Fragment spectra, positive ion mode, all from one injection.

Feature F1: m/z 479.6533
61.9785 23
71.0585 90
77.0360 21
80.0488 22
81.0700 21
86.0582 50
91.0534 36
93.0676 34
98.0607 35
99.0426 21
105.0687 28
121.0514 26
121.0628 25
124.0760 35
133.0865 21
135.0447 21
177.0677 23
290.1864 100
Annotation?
Small ions: 124.0760 C7H10NO+, 121.0514 C5H5N4+, 81.0700 C6H9+. No confident formula. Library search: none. Retention 3.0 min.

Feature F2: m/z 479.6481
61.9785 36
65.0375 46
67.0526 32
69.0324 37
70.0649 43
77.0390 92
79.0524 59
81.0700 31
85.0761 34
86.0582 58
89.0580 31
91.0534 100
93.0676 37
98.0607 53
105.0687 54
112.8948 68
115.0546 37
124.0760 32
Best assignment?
Small ions: 124.0760 C7H10NO+, 115.0546 C9H7+, 85.0761 C4H9N2+, 81.0700 C6H9+, 77.0390 C6H5+, 70.0649 C4H8N+. Possible markers: 70.0649 (proline immonium). No confident formula. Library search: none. Retention 3.0 min.

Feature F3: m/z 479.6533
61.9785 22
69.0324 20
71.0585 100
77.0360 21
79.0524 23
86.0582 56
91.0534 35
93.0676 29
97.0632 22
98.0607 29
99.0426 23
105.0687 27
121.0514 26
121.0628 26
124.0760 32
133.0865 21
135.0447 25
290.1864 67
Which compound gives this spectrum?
Small ions: 124.0760 C7H10NO+, 121.0514 C5H5N4+. No confident formula. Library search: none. Retention 3.0 min.

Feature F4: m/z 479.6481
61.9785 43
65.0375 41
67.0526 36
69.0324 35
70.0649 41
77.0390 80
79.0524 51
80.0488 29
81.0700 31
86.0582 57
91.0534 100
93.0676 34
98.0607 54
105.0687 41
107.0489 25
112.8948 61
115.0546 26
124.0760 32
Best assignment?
Small ions: 124.0760 C7H10NO+, 115.0546 C9H7+, 107.0489 C7H7O+, 81.0700 C6H9+, 77.0390 C6H5+, 70.0649 C4H8N+. Possible markers: 70.0649 (proline immonium). No confident formula. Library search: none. Retention 3.0 min.

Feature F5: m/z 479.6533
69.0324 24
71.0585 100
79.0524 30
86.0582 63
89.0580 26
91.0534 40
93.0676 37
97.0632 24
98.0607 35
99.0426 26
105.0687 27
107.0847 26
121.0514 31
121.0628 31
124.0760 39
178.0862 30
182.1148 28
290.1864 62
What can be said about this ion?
Small ions: 124.0760 C7H10NO+, 121.0514 C5H5N4+. No confident formula. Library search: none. Retention 3.1 min.

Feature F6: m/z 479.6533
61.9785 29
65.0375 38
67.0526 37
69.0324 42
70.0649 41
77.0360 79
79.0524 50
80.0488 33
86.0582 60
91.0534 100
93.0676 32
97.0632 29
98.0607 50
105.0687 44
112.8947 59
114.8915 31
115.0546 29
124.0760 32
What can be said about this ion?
Small ions: 124.0760 C7H10NO+, 115.0546 C9H7+, 70.0649 C4H8N+. Possible markers: 70.0649 (proline immonium). No confident formula. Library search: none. Retention 3.1 min.

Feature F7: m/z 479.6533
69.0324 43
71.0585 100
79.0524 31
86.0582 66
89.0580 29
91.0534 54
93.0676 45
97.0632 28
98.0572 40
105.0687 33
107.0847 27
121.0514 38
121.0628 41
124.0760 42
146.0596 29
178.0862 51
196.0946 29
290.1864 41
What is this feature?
Small ions: 124.0760 C7H10NO+, 121.0514 C5H5N4+. No confident formula. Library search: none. Retention 3.1 min.

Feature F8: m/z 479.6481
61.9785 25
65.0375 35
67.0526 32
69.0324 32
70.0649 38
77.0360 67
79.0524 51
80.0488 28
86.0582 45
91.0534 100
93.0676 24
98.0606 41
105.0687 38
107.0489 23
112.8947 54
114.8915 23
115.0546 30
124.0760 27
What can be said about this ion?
Small ions: 124.0760 C7H10NO+, 115.0546 C9H7+, 107.0489 C7H7O+, 70.0649 C4H8N+. Possible markers: 70.0649 (proline immonium). No confident formula. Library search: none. Retention 3.1 min.

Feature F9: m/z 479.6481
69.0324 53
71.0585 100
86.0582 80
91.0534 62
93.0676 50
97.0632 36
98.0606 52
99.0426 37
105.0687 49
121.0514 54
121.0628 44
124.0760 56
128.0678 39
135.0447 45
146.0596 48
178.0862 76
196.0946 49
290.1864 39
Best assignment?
Small ions: 124.0760 C7H10NO+, 121.0514 C5H5N4+. No confident formula. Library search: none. Retention 3.1 min.

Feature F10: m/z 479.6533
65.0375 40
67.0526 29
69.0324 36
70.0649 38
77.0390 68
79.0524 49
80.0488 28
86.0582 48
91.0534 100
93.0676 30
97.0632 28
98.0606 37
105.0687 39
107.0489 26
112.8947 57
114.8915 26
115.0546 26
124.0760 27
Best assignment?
Small ions: 124.0760 C7H10NO+, 115.0546 C9H7+, 107.0489 C7H7O+, 77.0390 C6H5+, 70.0649 C4H8N+. Possible markers: 70.0649 (proline immonium). No confident formula. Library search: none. Retention 3.1 min.

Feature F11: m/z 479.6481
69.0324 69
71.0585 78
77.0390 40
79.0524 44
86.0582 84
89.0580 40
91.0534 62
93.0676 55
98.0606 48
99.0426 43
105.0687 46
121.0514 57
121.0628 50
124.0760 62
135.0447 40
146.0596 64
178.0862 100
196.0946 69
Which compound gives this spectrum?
Small ions: 124.0760 C7H10NO+, 121.0514 C5H5N4+, 77.0390 C6H5+. No confident formula. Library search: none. Retention 3.1 min.

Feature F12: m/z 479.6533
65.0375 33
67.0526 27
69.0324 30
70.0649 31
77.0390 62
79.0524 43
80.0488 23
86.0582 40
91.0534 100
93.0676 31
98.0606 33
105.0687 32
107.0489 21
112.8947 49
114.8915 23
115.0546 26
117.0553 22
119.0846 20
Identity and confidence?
Small ions: 115.0546 C9H7+, 107.0489 C7H7O+, 77.0390 C6H5+, 70.0649 C4H8N+. Possible markers: 70.0649 (proline immonium). No confident formula. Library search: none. Retention 3.1 min.

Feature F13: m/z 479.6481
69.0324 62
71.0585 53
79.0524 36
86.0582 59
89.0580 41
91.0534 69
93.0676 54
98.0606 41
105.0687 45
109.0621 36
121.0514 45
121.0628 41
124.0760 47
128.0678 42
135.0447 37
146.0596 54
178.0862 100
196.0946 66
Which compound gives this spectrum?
Small ions: 124.0760 C7H10NO+, 121.0514 C5H5N4+. No confident formula. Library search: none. Retention 3.1 min.

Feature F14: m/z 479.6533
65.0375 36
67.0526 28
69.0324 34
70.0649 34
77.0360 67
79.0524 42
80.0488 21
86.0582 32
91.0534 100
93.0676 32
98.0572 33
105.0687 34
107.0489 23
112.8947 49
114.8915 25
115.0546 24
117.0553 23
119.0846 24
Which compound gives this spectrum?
Small ions: 115.0546 C9H7+, 107.0489 C7H7O+, 70.0649 C4H8N+. Possible markers: 70.0649 (proline immonium). No confident formula. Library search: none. Retention 3.1 min.

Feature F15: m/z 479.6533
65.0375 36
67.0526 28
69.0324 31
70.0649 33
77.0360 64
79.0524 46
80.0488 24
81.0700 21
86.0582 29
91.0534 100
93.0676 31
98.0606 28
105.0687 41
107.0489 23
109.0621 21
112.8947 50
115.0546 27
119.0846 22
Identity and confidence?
Small ions: 115.0546 C9H7+, 107.0489 C7H7O+, 81.0700 C6H9+, 70.0649 C4H8N+. Possible markers: 70.0649 (proline immonium). No confident formula. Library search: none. Retention 3.1 min.

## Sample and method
Source given for the study: Water
Study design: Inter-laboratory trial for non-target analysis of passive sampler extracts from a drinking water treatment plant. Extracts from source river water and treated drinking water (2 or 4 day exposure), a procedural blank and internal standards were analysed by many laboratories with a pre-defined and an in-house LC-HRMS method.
Method: in-house method, reversed-phase LC-HRMS
Material: drinking water passive sampler extract
